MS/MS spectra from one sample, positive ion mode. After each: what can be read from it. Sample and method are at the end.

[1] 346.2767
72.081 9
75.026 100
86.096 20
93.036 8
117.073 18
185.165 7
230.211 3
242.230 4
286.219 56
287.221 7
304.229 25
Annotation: Losses from the precursor: C3H6 to 304.229. By mass alone: 86.096 C5H12N+, 72.081 C4H10N+. Ranked ion formulas (unconfirmed): C19H40NO2S+, score 0.15. tR 1.7 min.

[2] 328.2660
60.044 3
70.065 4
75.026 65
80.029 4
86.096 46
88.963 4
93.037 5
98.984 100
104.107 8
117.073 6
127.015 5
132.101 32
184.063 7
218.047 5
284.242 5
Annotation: By mass alone: 104.107 C5H14NO+, 86.096 C5H12N+. tR 1.7 min.

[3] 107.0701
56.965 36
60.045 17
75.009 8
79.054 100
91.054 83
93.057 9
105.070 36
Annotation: Composition C4H11O3+; not identified further. Some main peaks are unassigned, so the spectrum may be mixed. tR 1.7 min.

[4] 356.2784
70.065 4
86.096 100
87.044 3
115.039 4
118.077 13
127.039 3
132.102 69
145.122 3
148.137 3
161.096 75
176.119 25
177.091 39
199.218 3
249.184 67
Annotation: Tentative composition C20H38NO4+. This scan alone may not settle the call. Estimated probability 0.69. tR 1.7 min.
Peak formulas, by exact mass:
- 118.077 C9H10+•
- 161.096 C11H13O+
- 176.119 C12H16O+•
- 177.091 C11H13O2+

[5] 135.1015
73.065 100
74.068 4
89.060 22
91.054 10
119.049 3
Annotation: [M+H]+ of C6H14O3, probably 2-(2-Ethoxyethoxy)ethanol, CCOCCOCCO. Class: Organooxygen compounds. Estimated probability 0.80. tR 1.8 min.
Chance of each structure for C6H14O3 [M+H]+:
- 2-(2-Ethoxyethoxy)ethanol, CCOCCOCCO, p=0.80
- something else, p=0.20
Peak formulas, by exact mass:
- 73.065 C4H9O+ from *CCOCC
- 89.060 C4H9O2+

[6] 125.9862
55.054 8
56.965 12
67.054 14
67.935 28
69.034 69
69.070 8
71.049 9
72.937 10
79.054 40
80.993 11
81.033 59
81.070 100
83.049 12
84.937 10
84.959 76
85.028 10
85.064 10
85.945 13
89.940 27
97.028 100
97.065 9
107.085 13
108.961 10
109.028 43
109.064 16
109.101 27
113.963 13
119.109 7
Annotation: Unknown. tR 1.8 min.

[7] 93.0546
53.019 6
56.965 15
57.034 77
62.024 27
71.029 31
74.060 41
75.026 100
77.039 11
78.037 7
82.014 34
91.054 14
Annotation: Composition C3H9O3+; not identified further. Some main peaks are unassigned, so the spectrum may be mixed. tR 1.8 min.

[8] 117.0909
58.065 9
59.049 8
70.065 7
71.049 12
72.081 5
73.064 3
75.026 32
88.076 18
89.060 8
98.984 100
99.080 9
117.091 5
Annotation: C6H13O2+; most likely C6H12O2 as [M+H]+. No structure assigned. Some main peaks are unassigned, so the spectrum may be mixed. tR 1.8 min.

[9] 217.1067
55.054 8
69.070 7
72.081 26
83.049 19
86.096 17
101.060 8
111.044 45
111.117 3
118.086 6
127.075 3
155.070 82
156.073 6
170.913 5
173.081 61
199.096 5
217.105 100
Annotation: By mass alone: 173.081 C8H13O4+, 155.070 C8H11O3+, 111.044 C6H7O2+, 101.060 C5H9O2+, 86.096 C5H12N+, 83.049 C5H7O+, 72.081 C4H10N+, 69.070 C5H9+, 55.054 C4H7+. tR 1.9 min.

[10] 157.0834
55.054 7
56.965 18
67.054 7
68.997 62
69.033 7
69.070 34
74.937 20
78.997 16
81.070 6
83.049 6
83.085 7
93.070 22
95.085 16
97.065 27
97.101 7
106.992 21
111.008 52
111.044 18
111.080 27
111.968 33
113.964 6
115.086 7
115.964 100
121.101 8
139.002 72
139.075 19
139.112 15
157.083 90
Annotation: Tentative composition C6H14NaO3+. This scan alone may not settle the call. Some main peaks are unassigned, so the spectrum may be mixed. tR 1.9 min.

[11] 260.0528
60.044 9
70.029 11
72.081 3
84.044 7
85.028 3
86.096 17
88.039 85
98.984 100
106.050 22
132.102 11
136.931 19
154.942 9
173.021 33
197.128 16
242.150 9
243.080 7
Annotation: [M+H]+ of C6H14NO8P, probably glycero-3-phosphoserine, NC(COP(=O)(O)OCC(O)CO)C(=O)O. Class: Glycerophospholipids. Estimated probability 0.72. tR 1.9 min.
Chance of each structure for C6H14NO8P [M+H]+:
- glycero-3-phosphoserine, NC(COP(=O)(O)OCC(O)CO)C(=O)O, p=0.72
- NC(COP(=O)(O)OC(CO)CO)C(=O)O, p=0.05
- something else, p=0.23
Peak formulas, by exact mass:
- 60.044 C2H6NO+
- 70.029 C3H4NO+
- 84.044 C4H6NO+
- 86.096 C5H12N+
- 88.039 C3H6NO2+
- 98.984 H4O4P+
- 106.050 C3H8NO3+
- 173.021 C3H10O6P+

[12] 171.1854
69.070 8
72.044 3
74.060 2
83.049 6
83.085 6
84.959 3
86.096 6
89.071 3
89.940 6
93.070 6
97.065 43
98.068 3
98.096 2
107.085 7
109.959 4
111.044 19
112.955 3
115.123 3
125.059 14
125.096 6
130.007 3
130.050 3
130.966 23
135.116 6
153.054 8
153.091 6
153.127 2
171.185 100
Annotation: Tentative composition C10H23N2+. tR 1.9 min.

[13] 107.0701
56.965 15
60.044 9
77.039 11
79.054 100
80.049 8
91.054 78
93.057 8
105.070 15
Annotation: Composition C4H11O3+; not identified further. Some main peaks are unassigned, so the spectrum may be mixed. tR 1.9 min.

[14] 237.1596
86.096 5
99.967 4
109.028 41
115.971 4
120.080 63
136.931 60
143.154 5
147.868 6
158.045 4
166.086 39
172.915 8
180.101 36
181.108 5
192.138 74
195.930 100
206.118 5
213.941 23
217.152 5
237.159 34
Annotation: C13H21N2O2+; most likely C13H20N2O2 as [M+H]+. No structure assigned. Estimated probability 0.94. tR 1.9 min.
Peak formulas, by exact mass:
- 86.096 C5H12N+
- 109.028 C6H5O2+
- 120.080 C8H10N+
- 166.086 C9H12NO2+
- 180.101 C10H14NO2+
- 192.138 C12H18NO+
- 206.118 C12H16NO2+
- 237.159 C13H21N2O2+ precursor

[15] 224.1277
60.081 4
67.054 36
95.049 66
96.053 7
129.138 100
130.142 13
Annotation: Tentative composition C12H18NO3+. tR 1.9 min.

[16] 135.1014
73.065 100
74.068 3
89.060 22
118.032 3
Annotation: [M+H]+ of C6H14O3, probably 2-(2-Ethoxyethoxy)ethanol, CCOCCOCCO. Class: Organooxygen compounds. Estimated probability 0.80. tR 1.9 min.
Chance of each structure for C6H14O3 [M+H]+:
- 2-(2-Ethoxyethoxy)ethanol, CCOCCOCCO, p=0.80
- something else, p=0.20
Peak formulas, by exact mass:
- 73.065 C4H9O+ from *CCOCC
- 89.060 C4H9O2+

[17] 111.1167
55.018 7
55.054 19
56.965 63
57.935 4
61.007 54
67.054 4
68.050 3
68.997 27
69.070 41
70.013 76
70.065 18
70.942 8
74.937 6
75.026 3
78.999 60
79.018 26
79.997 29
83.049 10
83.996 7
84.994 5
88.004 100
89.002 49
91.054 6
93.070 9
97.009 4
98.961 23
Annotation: Losses from the precursor: C3H6 to 69.070, C4H8 to 55.054. By mass alone: 69.070 C5H9+, 55.054 C4H7+. tR 2.0 min.

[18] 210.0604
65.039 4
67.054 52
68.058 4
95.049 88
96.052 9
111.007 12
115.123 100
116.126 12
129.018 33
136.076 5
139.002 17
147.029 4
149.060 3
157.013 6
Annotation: Composition C6H12NO7+; not identified further. tR 2.0 min.

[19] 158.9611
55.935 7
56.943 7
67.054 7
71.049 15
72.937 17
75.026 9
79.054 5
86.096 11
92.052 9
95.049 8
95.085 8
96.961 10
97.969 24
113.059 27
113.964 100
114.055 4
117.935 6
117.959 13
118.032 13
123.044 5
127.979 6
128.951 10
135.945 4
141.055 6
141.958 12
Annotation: Reads as inorganic or metal-containing ion. Estimated probability 0.80. tR 2.0 min.

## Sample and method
Organisms in the study include: Aspergillaceae sp., Meruliaceae sp.
MS platform: Q Exactive Plus
Method: reverse phase LC-MS/MS, Q Exactive Plus
Extract: ethanol swab extract
Material: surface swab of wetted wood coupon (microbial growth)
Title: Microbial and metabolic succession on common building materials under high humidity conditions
